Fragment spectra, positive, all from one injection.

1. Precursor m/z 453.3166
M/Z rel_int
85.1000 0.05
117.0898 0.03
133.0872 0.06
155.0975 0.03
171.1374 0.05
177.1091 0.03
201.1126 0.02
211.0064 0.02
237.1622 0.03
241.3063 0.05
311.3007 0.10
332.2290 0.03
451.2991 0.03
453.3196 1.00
Best ion formula, uncertain: C24H46NaO6+. This scan alone may not settle the call. Elutes at 8.0 min.

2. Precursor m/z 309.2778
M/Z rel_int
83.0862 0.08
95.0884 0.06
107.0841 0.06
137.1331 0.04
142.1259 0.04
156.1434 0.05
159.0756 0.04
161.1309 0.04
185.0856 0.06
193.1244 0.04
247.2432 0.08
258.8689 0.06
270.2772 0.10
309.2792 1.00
Ion formula C20H37O2+; adduct and structure open. This scan alone may not settle the call. Elutes at 7.7 min.

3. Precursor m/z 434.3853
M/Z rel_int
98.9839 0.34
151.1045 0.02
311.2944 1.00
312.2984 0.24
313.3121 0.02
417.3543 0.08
Ion formula C24H52NO5+; adduct and structure open. Some main peaks are unassigned, so the spectrum may be mixed. Elutes at 8.2 min.

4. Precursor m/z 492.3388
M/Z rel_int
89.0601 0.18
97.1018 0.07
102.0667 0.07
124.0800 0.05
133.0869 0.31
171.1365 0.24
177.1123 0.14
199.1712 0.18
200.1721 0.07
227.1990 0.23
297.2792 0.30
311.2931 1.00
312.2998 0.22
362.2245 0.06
Fragments with one fitting formula: 97.1018 C7H13+, 89.0601 C4H9O2+. Elutes at 7.9 min.

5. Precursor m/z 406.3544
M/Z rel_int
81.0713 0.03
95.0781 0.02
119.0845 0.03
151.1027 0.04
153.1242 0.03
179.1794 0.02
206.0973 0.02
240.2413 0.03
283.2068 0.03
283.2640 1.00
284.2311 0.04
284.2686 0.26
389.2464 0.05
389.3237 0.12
Best ion formula, uncertain: C22H48NO5+. This scan alone may not settle the call. Some main peaks are unassigned, so the spectrum may be mixed. Elutes at 7.7 min.

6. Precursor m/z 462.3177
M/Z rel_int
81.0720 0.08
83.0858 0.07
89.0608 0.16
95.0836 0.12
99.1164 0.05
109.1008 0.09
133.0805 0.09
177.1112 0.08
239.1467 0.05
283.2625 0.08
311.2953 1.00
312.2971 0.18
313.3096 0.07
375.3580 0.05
Fragments with one fitting formula: 109.1008 C8H13+, 99.1164 C7H15+, 83.0858 C6H11+. Elutes at 8.0 min.

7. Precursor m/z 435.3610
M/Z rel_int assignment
76.0384 0.06
98.9841 1.00 H4O4P+
116.9928 0.10
123.1144 0.06
124.0775 0.07
137.1381 0.07
149.1253 0.05
195.0012 0.07
195.1281 0.07
200.0078 0.07
259.1812 0.07
283.2737 0.09
307.2481 0.06
433.2874 0.10
[M+H]+ of C24H51O4P; best candidate, uncertain: Tris(2-ethylhexyl)phosphate, CCCCC(CC)COP(=O)(OCC(CC)CCCC)OCC(CC)CCCC. (p = 0.51). Elutes at 7.9 min.
Chance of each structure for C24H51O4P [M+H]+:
Tris(2-ethylhexyl)phosphate, CCCCC(CC)COP(=O)(OCC(CC)CCCC)OCC(CC)CCCC: 51%
other: 49%

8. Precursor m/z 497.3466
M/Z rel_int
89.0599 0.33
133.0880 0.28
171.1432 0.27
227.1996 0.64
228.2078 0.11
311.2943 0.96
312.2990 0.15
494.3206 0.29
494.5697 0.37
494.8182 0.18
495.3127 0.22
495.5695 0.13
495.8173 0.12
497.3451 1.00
Best ion formula, uncertain: C28H49O7+. This scan alone may not settle the call. Elutes at 7.9 min.

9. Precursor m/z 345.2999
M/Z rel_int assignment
80.0245 0.05
85.1019 0.11 C6H13+
95.0844 0.06 C7H11+
109.1036 0.04
115.0735 0.05
137.1348 0.05
179.0067 0.05
179.1803 0.07
239.2349 0.14
240.2305 0.06
240.2501 0.08
283.2187 0.05
283.2630 1.00 C18H35O2+
284.2717 0.14
Likely 2-(2-hydroxyethoxy)ethyl hexadecanoate, CCCCCCCCCCCCCCCC(=O)OCCOCCO or a close isomer (C20H40O4, [M+H]+). Likely class: Fatty Acyls. (p = 0.74). Elutes at 7.7 min.
Chance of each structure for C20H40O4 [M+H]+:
2-(2-hydroxyethoxy)ethyl hexadecanoate, CCCCCCCCCCCCCCCC(=O)OCCOCCO: 74%
other: 26%

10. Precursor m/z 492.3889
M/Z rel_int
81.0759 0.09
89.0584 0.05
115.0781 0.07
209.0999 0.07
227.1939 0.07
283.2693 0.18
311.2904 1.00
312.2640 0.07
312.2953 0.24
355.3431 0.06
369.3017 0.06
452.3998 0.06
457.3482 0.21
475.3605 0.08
Best ion formula, uncertain: C26H54NO7+. This ion alone may not settle the call. Elutes at 8.1 min.

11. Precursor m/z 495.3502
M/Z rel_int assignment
89.0593 0.18
131.0679 0.04
133.0858 0.27
155.0999 0.04
171.1382 0.04
177.1129 0.17
178.1147 0.03
221.1365 0.04
227.2013 0.05 C14H27O2+
243.1501 0.02
267.2659 0.04
311.2955 1.00 C20H39O2+
312.2970 0.19
313.3004 0.03
Best ion formula, uncertain: C32H47O4+. This scan alone may not settle the call. (p = 0.62). Elutes at 7.9 min.

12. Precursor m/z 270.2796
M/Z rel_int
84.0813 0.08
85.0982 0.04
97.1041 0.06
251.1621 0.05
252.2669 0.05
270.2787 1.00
C17H36NO+; most likely C17H35NO as [M+H]+. No structure assigned. Elutes at 8.2 min.

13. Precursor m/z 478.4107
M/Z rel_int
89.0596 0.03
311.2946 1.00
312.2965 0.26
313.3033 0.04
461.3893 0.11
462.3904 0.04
Ion formula C26H56NO6+; adduct and structure open. Some main peaks are unassigned, so the spectrum may be mixed. Elutes at 8.2 min.

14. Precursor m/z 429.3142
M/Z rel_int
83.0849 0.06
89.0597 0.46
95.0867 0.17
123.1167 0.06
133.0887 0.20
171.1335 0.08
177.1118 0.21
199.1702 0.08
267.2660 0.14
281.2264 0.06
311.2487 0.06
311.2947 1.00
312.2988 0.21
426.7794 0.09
Fragments with one fitting formula: 123.1167 C9H15+, 89.0597 C4H9O2+, 83.0849 C6H11+. Elutes at 8.0 min.

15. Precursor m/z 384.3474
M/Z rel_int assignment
83.0853 0.04 C6H11+
97.1018 0.18 C7H13+
100.0746 0.10 C5H10NO+
111.1193 0.06
123.1150 0.10
135.1177 0.05
156.1364 0.08
303.3038 0.06 C22H39+
321.3151 0.12 C22H41O+
322.3331 0.07
338.3017 0.09
338.3417 1.00 C22H44NO+
339.3486 0.15
382.4333 0.06
C23H46NO3+; most likely C23H45NO3 as [M+H]+. No structure assigned. (p = 0.88). Elutes at 7.7 min.

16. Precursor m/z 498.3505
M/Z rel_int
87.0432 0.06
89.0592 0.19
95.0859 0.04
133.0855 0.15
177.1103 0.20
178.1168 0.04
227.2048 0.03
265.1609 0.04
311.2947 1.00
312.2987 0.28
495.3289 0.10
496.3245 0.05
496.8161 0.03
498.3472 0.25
Fragments with one fitting formula: 89.0592 C4H9O2+, 87.0432 C4H7O2+. Elutes at 7.9 min.

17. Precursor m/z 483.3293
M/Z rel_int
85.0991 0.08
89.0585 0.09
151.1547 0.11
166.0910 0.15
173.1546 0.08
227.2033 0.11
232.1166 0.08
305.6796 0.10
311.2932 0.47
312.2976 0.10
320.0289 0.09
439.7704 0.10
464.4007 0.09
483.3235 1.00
Fragments with one fitting formula: 89.0585 C4H9O2+. Elutes at 8.0 min.

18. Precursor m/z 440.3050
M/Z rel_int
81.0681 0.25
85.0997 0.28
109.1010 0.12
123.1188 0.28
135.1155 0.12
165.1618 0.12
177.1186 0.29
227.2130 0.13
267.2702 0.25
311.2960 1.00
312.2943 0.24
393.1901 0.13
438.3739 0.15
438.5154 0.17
Fragments with one fitting formula: 109.1010 C8H13+. Elutes at 8.0 min.

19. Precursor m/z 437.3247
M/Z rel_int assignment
81.0749 0.01
82.9185 0.01
87.0442 0.01 C4H7O2+
98.9837 0.20
109.1003 0.01 C8H13+
210.9999 0.01
287.2278 0.01
305.1589 0.01
319.3084 0.01
377.2651 0.01 C21H38NaO4+
378.2806 0.01
402.1624 0.01
433.3165 0.01
437.3232 1.00 precursor
Best ion formula, uncertain: C24H46NaO5+. This ion alone may not settle the call. (p = 0.61). Elutes at 7.8 min.

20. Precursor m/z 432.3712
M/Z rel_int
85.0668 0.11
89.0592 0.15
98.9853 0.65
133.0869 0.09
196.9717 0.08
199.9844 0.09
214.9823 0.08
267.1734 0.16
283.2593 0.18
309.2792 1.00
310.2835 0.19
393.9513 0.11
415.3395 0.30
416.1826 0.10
Best ion formula, uncertain: C24H50NO5+. This scan alone may not settle the call. Some main peaks are unassigned, so the spectrum may be mixed. Elutes at 7.8 min.

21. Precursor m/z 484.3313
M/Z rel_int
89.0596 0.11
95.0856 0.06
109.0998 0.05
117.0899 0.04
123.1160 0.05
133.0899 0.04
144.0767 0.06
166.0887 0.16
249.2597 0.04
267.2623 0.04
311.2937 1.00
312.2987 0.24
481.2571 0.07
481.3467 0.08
Fragments with one fitting formula: 123.1160 C9H15+, 95.0856 C7H11+, 89.0596 C4H9O2+. Elutes at 7.9 min.

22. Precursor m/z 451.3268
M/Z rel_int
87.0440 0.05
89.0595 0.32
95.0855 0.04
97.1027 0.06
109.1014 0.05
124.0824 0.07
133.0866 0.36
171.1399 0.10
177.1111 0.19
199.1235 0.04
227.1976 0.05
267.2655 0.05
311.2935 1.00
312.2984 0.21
Tentative formulas, best first: C23H47O8+ (55% of fragment height). Top candidate: [M+H]+ of C23H46O8. If C23H47O8+: fragment formulas: 311.2935 C20H39O2+, 109.1014 C8H13+, 95.0855 C7H11+, 89.0595 C4H9O2+, 87.0440 C4H7O2+. Elutes at 8.0 min.

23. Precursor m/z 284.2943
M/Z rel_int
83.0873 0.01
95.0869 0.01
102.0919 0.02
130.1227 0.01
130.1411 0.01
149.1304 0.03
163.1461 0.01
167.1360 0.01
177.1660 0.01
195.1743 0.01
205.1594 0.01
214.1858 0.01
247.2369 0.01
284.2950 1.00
Best ion formula, uncertain: C18H38NO+. Elutes at 7.7 min.

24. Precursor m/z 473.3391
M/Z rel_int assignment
81.0704 0.05 C6H9+
85.1031 0.04
89.0592 0.15
133.0848 0.34
137.1316 0.04
146.0939 0.06
177.1140 0.13
227.1994 0.05 C14H27O2+
267.2654 0.04
283.2665 0.08
311.2938 1.00 C20H39O2+
312.3004 0.24
313.2981 0.05
471.3275 0.05
Tentatively Phylloquinone, CC(=CCC1=C(C)C(=O)c2ccccc2C1=O)CCCC(C)CCCC(C)CCCC(C)C or a related isomer (C31H46O2, [M+Na]+). This scan alone may not settle the call. (p = 0.52). Elutes at 7.9 min.
Chance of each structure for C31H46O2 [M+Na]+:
Phylloquinone, CC(=CCC1=C(C)C(=O)c2ccccc2C1=O)CCCC(C)CCCC(C)CCCC(C)C: 52%
other: 48%

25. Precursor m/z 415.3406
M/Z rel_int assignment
81.0689 0.04
89.0577 0.11
111.1151 0.05
119.0669 0.05
119.0846 0.11 C9H11+
121.1053 0.05
231.0348 0.05
238.1439 0.04
260.2350 0.06
297.2711 0.04
309.1205 0.06
309.2769 1.00 C20H37O2+
310.2779 0.17
413.2470 0.05
Tentatively 2-[2-(2-hydroxyethoxy)ethoxy]ethyl (Z)-octadec-9-enoate, CCCCCCCCC=CCCCCCCCC(=O)OCCOCCOCCO or a related isomer (C24H46O5, [M+H]+). This scan alone may not settle the call. (p = 0.55). Elutes at 7.8 min.
Chance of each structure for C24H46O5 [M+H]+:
2-[2-(2-hydroxyethoxy)ethoxy]ethyl (Z)-octadec-9-enoate, CCCCCCCCC=CCCCCCCCC(=O)OCCOCCOCCO: 55%
other: 45%

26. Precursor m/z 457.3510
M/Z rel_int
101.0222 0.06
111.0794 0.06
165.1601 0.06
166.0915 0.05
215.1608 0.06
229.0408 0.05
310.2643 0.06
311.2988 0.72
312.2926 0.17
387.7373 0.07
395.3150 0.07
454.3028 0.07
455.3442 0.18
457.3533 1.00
Best ion formula, uncertain: C26H49O6+. This scan alone may not settle the call. Elutes at 8.1 min.

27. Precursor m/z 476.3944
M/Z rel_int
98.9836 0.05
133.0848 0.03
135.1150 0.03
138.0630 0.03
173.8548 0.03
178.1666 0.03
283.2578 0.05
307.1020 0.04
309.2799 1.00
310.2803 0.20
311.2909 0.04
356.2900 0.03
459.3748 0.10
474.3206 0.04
Best ion formula, uncertain: C26H54NO6+. This scan alone may not settle the call. Some main peaks are unassigned, so the spectrum may be mixed. Elutes at 7.8 min.

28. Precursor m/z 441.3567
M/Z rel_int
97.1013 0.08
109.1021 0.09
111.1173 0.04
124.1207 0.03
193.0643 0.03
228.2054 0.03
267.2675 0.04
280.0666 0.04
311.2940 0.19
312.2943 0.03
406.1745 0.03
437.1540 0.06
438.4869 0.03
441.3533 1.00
Fragments with one fitting formula: 111.1173 C8H15+, 97.1013 C7H13+. Elutes at 8.0 min.

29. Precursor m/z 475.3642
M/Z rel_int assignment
87.0437 0.02
89.0581 0.10
103.0396 0.04 C4H7O3+
115.1035 0.03
133.0846 0.06
142.0925 0.02
153.1419 0.02
177.1064 0.07
283.2697 0.04
311.2945 1.00 C20H39O2+
312.3004 0.25
313.3113 0.03
473.3089 0.22
473.8104 0.10
Best ion formula, uncertain: C26H51O7+. This scan alone may not settle the call. (p = 0.89). Elutes at 8.0 min.

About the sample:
Species: Homo sapiens
Acquired on: maXis impact HD
Preparation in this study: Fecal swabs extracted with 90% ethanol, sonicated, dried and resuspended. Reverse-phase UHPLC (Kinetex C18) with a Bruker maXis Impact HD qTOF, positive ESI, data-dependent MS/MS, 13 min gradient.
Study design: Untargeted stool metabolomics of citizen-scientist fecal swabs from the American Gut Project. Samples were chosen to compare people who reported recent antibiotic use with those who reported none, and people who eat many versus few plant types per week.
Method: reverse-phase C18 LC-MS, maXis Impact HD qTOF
Material: stool (fecal swab)
Extract: 90% ethanol-water
Dataset: American Gut Phase 1 - Metabolomics
Tags: human, stool, fecal, metabolome
